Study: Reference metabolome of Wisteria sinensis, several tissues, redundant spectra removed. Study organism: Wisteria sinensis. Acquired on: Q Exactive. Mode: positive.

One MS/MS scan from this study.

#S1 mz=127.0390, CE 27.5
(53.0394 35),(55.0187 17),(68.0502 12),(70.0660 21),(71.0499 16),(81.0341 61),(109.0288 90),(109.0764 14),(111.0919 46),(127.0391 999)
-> Neutral losses: H2O to 109.0288, CH2O2 to 81.0341, C2H2O3 to 53.0394. Fragments with one fitting formula: 109.0288 C6H5O2+.
